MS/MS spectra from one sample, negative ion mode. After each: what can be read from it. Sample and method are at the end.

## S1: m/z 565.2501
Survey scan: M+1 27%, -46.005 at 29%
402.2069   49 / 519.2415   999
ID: Tentative formulas, best first: C33H36F3N2OS- 0.53. It comes off at 2276 s. CE 35.

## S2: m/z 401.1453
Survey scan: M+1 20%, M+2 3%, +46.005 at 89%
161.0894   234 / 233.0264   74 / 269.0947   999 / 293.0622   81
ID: The ion is C18H25O10-. This scan alone may not settle the call. Much of the strong signal is not assigned to this ion. It comes off at 2280 s. CE 35.

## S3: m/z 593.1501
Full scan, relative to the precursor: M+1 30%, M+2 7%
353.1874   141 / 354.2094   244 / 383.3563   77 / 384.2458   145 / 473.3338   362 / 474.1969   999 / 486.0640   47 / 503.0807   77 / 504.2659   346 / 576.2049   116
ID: Best ion formula, uncertain: C27H29O15-. This scan alone may not settle the call. Much of the strong signal is not assigned to this ion. It comes off at 2254 s. CE 35.

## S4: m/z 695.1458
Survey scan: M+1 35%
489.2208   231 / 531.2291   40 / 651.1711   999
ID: Best ion formula, uncertain: C30H31O19-. This scan alone may not settle the call. Much of the strong signal is not assigned to this ion. It comes off at 2298 s. CE 35.

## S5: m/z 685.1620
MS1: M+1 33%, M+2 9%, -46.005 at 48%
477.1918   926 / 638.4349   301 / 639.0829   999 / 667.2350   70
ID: Best ion formula, uncertain: C29H33O19-. Much of the strong signal is not assigned to this ion. It comes off at 2265 s. CE 35.

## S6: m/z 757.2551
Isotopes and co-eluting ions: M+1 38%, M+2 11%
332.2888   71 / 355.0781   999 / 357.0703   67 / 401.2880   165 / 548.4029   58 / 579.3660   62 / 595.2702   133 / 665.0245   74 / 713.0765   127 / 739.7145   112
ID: Best ion formula, uncertain: C34H45O19-. This scan alone may not settle the call. It comes off at 2296 s. CE 35.

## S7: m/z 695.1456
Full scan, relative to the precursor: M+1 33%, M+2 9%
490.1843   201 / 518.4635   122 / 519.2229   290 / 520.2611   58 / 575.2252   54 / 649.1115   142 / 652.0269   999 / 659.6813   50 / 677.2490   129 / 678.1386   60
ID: Best ion formula, uncertain: C30H31O19-. Much of the strong signal is not assigned to this ion. It comes off at 2301 s. CE 35.

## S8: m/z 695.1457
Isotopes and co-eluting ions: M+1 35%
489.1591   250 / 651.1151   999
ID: Best ion formula, uncertain: C30H31O19-. This scan alone may not settle the call. It comes off at 2296 s. CE 35.

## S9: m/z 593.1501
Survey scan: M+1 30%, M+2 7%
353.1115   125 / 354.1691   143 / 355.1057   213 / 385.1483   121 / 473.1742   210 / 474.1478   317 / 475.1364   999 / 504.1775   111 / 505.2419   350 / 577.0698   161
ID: Best ion formula, uncertain: C27H29O15-. This scan alone may not settle the call. Much of the strong signal is not assigned to this ion. It comes off at 2255 s. CE 35.

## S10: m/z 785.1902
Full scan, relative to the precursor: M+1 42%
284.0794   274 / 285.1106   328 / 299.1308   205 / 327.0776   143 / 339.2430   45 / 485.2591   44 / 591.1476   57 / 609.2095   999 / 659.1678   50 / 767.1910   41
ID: Best ion formula, uncertain: C37H37O19-. This scan alone may not settle the call. It comes off at 2260 s. CE 35.

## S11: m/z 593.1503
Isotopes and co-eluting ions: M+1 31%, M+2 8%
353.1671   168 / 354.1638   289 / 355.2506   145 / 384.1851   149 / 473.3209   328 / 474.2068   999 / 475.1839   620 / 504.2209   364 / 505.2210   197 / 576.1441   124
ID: Best ion formula, uncertain: C27H29O15-. This scan alone may not settle the call. Much of the strong signal is not assigned to this ion. It comes off at 2259 s. CE 35.

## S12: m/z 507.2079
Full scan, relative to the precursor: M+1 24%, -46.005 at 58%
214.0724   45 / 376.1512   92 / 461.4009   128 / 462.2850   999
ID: The ion is C22H35O13-. This scan alone may not settle the call. Much of the strong signal is not assigned to this ion. It comes off at 2276 s. CE 35.

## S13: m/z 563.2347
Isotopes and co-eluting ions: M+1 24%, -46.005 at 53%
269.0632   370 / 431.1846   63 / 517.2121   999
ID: Best ion formula, uncertain: C25H39O14-. This scan alone may not settle the call. Much of the strong signal is not assigned to this ion. It comes off at 2304 s. CE 35.

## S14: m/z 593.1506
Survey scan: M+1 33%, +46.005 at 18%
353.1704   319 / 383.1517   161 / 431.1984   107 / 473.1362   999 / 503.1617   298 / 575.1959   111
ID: Best ion formula, uncertain: C27H29O15-. This scan alone may not settle the call. Much of the strong signal is not assigned to this ion. It comes off at 2277 s. CE 35.

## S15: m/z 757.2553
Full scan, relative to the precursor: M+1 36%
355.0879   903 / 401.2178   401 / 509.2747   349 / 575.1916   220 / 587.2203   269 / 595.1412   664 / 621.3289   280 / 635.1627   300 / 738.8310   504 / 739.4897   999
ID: Best ion formula, uncertain: C34H45O19-. Much of the strong signal is not assigned to this ion. It comes off at 2299 s. CE 35.

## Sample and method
Listed for the study as a whole: Petroselinum crispum, blank sample
MS platform: LTQ-FT (Thermo Fisher Scientific)
Sample metadata: tissue: shoot; treatment: greenhouse grown; cultivar: Paramount; organism: Petroselinum crispum
Data set: LC-MS analysis of parsley
Accession: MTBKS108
